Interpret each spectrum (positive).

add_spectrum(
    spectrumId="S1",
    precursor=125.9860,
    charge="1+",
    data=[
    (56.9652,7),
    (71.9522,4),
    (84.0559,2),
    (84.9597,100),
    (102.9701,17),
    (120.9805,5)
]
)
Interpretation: Likely calcium adduct ion: CaC3H4NO2+. Confidence 0.65. Retention 384 s.

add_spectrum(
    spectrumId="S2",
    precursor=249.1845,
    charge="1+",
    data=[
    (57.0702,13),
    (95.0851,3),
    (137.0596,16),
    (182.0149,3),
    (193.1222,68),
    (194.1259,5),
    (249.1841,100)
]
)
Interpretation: Likely 3',5'-Bis(tert-butyl)-4'-hydroxyacetophenone, CC(=O)c1cc(C(C)(C)C)c(O)c(C(C)(C)C)c1 (C16H24O2, [M+H]+). Confidence 0.76. Retention 379 s.
Structure candidates for C16H24O2 [M+H]+, most likely first: 3',5'-Bis(tert-butyl)-4'-hydroxyacetophenone, CC(=O)c1cc(C(C)(C)C)c(O)c(C(C)(C)C)c1 76%; 1-(3,5-ditert-butyl-2-hydroxyphenyl)ethanone, CC(=O)c1cc(C(C)(C)C)cc(C(C)(C)C)c1O 3%; 7-tert-butyl-2,2,8-trimethyl-3,4-dihydrochromen-6-ol, Cc1c2c(cc(O)c1C(C)(C)C)CCC(C)(C)O2 3%; something else 18%

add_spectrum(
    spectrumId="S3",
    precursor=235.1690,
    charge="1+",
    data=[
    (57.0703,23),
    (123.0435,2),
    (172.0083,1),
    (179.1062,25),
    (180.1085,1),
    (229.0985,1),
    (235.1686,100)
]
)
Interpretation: Likely 3,5-Ditert-butyl-4-hydroxybenzaldehyde, CC(C)(C)c1cc(C=O)cc(C(C)(C)C)c1O (C15H22O2, [M+H]+). Confidence 0.88. Retention 378 s.
Structure candidates for C15H22O2 [M+H]+, most likely first: 3,5-Ditert-butyl-4-hydroxybenzaldehyde, CC(C)(C)c1cc(C=O)cc(C(C)(C)C)c1O 88%; 3,5-Di-tert-butylsalicylaldehyde, CC(C)(C)c1cc(C=O)c(O)c(C(C)(C)C)c1 6%; something else 6%

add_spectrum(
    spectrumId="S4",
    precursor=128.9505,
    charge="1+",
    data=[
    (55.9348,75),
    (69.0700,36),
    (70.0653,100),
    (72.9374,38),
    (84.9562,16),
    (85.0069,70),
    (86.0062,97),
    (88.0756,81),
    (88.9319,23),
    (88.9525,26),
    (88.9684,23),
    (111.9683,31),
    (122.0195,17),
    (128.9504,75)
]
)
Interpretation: Likely iron adduct ion: FeC2H3NO2+. A better scan would help confirm this. Confidence 0.95. Retention 390 s.

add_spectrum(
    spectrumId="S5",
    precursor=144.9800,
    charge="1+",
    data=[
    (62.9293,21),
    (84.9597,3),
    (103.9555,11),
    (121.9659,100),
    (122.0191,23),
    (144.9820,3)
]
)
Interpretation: Reads as inorganic or metal-containing ion. Confidence 0.80. Retention 408 s.

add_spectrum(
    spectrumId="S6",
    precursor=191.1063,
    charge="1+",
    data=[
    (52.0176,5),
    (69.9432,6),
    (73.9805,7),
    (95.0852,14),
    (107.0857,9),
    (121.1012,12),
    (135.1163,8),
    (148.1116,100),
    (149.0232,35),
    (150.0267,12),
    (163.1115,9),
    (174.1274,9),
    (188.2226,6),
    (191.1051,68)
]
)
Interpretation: Best ion formula, uncertain: C12H15O2+. This spectrum alone may not be enough to confirm it. Retention 413 s.

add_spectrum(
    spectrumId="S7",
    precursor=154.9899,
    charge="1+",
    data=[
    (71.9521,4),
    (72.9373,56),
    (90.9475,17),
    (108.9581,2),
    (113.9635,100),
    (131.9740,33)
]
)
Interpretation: Reads as inorganic or metal-containing ion. Confidence 0.80. Retention 367 s.

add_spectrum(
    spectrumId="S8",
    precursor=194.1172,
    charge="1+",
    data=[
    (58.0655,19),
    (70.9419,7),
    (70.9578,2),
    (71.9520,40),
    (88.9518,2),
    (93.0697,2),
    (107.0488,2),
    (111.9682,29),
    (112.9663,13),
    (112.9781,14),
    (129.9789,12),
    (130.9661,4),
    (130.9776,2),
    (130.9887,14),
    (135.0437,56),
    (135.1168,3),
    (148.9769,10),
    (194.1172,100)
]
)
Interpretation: Likely formula C11H16NO2 ([M]+, ion C11H16NO2+). Retention 397 s.

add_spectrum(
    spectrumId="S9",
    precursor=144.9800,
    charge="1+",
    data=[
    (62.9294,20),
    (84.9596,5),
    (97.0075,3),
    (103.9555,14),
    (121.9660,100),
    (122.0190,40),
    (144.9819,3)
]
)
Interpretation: Reads as inorganic or metal-containing ion. Confidence 0.80. Retention 387 s.

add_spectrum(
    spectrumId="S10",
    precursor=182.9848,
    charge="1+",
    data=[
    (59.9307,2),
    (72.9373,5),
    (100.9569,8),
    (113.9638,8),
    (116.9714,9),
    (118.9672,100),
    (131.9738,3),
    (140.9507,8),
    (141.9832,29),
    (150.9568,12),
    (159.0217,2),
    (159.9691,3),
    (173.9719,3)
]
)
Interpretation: Reads as inorganic or metal-containing ion. Confidence 0.80. Retention 383 s.

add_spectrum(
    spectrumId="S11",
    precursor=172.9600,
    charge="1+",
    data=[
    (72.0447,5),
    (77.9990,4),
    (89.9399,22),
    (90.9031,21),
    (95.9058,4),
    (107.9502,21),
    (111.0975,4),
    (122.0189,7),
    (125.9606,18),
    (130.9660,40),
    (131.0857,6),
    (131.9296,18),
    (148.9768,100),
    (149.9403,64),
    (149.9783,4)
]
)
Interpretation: Reads as inorganic or metal-containing ion. Confidence 0.80. Retention 400 s.

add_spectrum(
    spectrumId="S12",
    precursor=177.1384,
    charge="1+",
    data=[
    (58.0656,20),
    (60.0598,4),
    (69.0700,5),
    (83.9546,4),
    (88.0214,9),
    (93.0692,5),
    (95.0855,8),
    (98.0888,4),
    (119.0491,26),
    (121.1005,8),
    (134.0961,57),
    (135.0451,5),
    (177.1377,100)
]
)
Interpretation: Likely formula C11H16N2 ([M+H]+, ion C11H17N2+). Confidence 0.83. Retention 364 s.
Structure candidates for C11H16N2 [M+H]+, most likely first: 1-(3-Methylphenyl)piperazine, Cc1cccc(N2CCNCC2)c1 19%; 1-(4-methylphenyl)piperazine, Cc1ccc(N2CCNCC2)cc1 5%; Ortho-Methylphenylpiperazine, Cc1ccccc1N1CCNCC1 3%; 1-methyl-3-phenylpiperazine, CN1CCNC(c2ccccc2)C1 3%; something else 70%

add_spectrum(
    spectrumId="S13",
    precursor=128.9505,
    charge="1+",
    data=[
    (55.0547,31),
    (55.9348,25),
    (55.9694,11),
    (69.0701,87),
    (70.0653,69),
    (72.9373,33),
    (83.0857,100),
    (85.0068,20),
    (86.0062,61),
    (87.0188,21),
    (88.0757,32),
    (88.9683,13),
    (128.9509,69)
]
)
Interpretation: Likely iron adduct ion: FeC2H3NO2+. A better scan would help confirm this. Confidence 0.95. Retention 412 s.

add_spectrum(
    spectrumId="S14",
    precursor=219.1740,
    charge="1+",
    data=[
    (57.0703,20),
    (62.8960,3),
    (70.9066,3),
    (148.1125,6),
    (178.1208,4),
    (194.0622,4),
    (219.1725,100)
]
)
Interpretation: Best ion formula, uncertain: C15H23O+. Confidence 0.83. Retention 394 s.

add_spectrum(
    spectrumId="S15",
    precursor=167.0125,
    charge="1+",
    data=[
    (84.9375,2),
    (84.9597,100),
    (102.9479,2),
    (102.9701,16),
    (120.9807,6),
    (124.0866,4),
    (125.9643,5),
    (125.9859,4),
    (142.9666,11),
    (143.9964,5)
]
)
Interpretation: Reads as inorganic or metal-containing ion. Confidence 0.80. Retention 396 s.

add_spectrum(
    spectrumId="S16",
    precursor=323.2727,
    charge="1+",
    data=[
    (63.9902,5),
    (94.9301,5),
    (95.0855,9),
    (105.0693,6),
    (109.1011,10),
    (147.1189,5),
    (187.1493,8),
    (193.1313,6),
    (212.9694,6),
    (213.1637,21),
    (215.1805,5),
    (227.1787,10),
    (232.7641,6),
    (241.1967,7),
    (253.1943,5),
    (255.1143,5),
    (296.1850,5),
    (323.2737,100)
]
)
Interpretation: Best ion formula, uncertain: C24H35+. Retention 396 s.

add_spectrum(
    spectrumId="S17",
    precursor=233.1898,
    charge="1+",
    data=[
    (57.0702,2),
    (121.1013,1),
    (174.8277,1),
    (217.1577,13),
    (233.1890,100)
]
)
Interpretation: Likely formula C16H24O ([M+H]+, ion C16H25O+). Confidence 0.73. Retention 413 s.

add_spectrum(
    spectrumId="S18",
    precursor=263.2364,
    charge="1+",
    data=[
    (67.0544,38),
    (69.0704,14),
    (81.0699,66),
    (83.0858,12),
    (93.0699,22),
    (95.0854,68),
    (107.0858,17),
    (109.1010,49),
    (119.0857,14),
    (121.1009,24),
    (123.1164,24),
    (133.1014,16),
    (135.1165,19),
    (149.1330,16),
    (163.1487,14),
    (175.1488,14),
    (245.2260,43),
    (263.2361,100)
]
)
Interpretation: Ion formula C18H31O+; adduct and structure open. Likely class: Fatty Acyls. Confidence 1.00. Retention 386 s.

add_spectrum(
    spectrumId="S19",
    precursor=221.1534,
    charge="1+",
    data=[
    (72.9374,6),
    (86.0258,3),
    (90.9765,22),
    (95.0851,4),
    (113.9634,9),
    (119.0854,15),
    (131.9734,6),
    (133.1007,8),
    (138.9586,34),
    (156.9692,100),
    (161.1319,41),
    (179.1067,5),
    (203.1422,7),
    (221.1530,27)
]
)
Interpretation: Best ion formula, uncertain: C14H21O2+. Much of the strong signal is not assigned to this ion. Retention 383 s.

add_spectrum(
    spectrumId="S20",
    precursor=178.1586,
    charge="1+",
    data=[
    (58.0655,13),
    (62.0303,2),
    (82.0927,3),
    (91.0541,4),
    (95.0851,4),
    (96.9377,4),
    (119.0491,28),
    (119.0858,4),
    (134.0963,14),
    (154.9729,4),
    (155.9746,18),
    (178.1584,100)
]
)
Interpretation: Best ion formula, uncertain: C12H20N+. Retention 393 s.

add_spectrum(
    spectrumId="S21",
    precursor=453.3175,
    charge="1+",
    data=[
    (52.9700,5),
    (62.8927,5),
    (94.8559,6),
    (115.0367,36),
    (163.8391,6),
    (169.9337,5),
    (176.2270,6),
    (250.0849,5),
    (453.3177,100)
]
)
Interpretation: Ion formula C24H46NaO6+; adduct and structure open. A better scan would help confirm this. Retention 394 s.

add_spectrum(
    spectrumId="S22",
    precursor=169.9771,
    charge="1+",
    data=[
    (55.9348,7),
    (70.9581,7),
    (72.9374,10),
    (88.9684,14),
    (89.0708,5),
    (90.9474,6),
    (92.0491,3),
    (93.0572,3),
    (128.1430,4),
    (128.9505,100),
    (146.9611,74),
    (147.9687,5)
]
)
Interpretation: Reads as inorganic or metal-containing ion. Confidence 0.80. Retention 414 s.

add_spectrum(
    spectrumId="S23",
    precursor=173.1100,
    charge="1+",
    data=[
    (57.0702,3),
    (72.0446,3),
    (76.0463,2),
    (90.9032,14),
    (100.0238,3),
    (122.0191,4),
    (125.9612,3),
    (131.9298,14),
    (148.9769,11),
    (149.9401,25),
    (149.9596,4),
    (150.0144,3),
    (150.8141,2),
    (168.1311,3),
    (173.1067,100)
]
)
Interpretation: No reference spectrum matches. Formula: undetermined. Low-mass fragments fit 57.0702 C4H9+. Retention 407 s.

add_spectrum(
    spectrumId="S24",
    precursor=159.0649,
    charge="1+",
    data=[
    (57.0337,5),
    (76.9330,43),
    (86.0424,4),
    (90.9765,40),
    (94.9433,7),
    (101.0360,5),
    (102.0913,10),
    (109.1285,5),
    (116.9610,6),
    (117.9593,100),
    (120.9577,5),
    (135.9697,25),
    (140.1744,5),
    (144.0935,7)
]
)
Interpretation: Reads as inorganic or metal-containing ion. A better scan would help confirm this. Confidence 0.78. Retention 384 s.

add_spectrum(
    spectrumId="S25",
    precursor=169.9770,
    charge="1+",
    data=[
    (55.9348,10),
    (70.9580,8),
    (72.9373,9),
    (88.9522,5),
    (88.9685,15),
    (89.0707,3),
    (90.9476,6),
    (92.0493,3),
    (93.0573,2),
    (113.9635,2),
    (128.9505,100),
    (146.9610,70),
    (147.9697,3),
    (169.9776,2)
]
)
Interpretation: Reads as inorganic or metal-containing ion. Confidence 0.80. Retention 377 s.

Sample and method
Organism: Rattus
Acquired on: Q Exactive
Preparation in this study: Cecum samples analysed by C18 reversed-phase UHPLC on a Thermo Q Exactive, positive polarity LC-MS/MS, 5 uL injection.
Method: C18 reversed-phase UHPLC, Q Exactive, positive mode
Material: cecum
Dataset: SEED - Rat Cecum
Keywords: SEED, CMI, rat, cecum
